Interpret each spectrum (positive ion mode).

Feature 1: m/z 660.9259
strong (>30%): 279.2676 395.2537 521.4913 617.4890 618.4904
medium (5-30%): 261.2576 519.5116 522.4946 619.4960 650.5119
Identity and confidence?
No confident formula. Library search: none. RT 17.5 min.

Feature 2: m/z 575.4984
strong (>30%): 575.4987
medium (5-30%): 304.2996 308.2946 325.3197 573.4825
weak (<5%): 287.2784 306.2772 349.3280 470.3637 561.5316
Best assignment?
Tentative composition C32H67N2O6+. RT 20.4 min.

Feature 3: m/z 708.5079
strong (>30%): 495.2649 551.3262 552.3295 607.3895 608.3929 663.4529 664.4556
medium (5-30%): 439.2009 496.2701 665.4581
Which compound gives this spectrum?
Losses from the precursor: C2H7N to 663.4529. Ranked ion formulas (unconfirmed): C37H76NO7P2+, score 0.22. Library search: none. RT 19.4 min.

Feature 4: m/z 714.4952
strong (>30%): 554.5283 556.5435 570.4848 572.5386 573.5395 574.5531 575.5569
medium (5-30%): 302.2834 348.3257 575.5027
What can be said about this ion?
Ranked ion formulas (unconfirmed): C39H74NO6P2+, score 0.20. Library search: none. RT 19.1 min.

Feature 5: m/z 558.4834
strong (>30%): 558.4835 [precursor]
medium (5-30%): 280.2659 313.2718 [C19H37O3+] 505.4586 506.4620
Which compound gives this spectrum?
Tentative composition C34H65NNaO3+. This ion alone may not settle the call. RT 19.5 min.

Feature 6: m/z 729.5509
strong (>30%): 570.5233 [C38H68NO2+ (loss of C2H10NO5P)] 588.5339 [C38H70NO3+ (loss of C2H8NO4P)] 589.5358
medium (5-30%): 285.2574 [C21H33+] 364.3188 [C23H42NO2+] 571.5272 586.5168 [C38H68NO3+ (loss of C2H10NO4P)] 586.5508 587.5574 590.5432
What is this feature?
Probably PE-Cer 38:3;O3, C40H77N2O7P, as [M+H]+. RT 18.0 min.

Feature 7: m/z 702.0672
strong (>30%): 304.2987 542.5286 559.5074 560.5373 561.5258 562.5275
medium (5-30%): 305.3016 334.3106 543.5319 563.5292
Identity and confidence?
Tentative composition C31H21NNaO17+. Some main peaks are unassigned, so the spectrum may be mixed. RT 18.6 min.

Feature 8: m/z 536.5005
strong (>30%): 282.2787 [C18H36NO+] 300.2893 [C18H38NO2+]
medium (5-30%): 280.2625 [C18H34NO+] 281.2672 283.2811 284.2831 298.2756 [C18H36NO2+] 299.2773 301.2917
weak (<5%): 277.1876
What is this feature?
Tentative composition C34H66NO3+. RT 19.4 min.

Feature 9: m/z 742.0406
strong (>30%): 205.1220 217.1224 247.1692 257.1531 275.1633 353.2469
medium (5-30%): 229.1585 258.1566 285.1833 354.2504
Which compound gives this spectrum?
No confident formula. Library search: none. RT 15.6 min.

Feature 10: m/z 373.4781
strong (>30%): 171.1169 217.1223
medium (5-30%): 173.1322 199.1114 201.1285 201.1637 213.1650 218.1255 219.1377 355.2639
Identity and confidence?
Low-mass fragments fit 173.1322 C13H17+, 171.1169 C13H15+. No confident formula. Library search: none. RT 16.1 min.

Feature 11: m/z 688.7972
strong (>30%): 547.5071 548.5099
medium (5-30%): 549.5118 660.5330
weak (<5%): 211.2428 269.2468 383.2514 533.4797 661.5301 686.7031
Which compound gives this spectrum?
Likely inorganic or metal-containing ion. RT 16.4 min.

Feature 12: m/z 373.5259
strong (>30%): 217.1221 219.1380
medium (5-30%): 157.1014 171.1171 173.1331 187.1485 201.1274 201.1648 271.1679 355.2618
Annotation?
Low-mass fragments fit 173.1331 C13H17+, 171.1171 C13H15+, 157.1014 C12H13+. No confident formula. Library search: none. RT 16.1 min.

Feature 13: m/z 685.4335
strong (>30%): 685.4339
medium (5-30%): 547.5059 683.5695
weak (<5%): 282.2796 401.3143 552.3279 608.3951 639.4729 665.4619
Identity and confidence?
Tentative composition C42H63NaO4P+. This ion alone may not settle the call. RT 19.5 min.

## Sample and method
Source: Sorangium cellulosum
Instrument: maXis 4G
Preparation in this study: Culture extracts (pools of three biological replicates) and medium blank extracts; LC-MS on maXis 4G qTOF, auto-MS2 versus SPL-MS2 acquisition.
This injection: medium: P medium; extract: culture extract; method: auto-MS2; strain: So ceGT47
Project: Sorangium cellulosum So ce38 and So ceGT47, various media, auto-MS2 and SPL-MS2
Keywords: myxobacteria, Sorangium cellulosum, SPL-MS2
MassIVE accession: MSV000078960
